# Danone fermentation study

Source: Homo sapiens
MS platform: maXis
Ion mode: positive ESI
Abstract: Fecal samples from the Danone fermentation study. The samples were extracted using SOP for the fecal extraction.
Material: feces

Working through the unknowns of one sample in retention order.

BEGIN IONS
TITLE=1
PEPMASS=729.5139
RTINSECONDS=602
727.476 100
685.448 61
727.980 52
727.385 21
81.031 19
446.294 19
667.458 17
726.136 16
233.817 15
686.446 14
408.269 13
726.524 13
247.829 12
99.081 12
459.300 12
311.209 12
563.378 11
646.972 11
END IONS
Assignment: Small ions: 99.081 C6H11O+. No confident formula. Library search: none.

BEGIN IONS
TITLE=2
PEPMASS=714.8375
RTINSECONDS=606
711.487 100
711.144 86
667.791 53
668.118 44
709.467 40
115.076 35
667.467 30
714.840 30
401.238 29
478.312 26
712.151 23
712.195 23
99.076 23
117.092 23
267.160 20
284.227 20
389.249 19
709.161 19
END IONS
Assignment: Small ions: 117.092 C6H13O2+, 115.076 C6H11O2+. No confident formula. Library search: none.

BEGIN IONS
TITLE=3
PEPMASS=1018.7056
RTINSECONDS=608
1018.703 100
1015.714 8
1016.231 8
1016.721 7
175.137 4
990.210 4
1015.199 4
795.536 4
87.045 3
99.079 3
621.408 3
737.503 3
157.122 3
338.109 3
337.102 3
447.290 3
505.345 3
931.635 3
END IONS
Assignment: Small ions: 157.122 C9H17O2+, 87.045 C4H7O2+. No confident formula. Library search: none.

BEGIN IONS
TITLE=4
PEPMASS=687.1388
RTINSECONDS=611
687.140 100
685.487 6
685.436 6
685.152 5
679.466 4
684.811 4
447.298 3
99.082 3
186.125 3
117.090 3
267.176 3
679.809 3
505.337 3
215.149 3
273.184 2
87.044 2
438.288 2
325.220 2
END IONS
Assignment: Small ions: 87.044 C4H7O2+. No confident formula. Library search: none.

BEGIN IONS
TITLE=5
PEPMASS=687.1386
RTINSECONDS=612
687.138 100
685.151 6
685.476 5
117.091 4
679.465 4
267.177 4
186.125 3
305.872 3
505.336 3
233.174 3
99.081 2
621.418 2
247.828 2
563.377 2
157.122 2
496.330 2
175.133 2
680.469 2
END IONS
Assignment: Small ions: 117.091 C6H13O2+. No confident formula. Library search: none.

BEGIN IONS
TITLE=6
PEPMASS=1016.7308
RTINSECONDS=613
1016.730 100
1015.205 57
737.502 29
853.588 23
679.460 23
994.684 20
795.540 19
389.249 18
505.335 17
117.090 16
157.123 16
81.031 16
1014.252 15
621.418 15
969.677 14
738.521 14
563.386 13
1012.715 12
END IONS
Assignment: Small ions: 157.123 C9H17O2+. No confident formula. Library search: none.

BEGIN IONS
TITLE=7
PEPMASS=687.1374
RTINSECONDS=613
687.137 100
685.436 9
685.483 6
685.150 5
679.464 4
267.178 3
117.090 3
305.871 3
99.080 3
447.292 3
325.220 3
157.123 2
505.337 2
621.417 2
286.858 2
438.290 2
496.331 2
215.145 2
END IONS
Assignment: Small ions: 157.123 C9H17O2+. No confident formula. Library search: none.

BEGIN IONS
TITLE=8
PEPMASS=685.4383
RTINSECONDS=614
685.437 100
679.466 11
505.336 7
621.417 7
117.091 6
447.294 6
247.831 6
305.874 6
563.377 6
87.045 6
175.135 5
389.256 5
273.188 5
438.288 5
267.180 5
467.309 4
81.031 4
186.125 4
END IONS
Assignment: Ion formula probably C42H63NaO4P+. Another ion of the same compound would help confirm this.
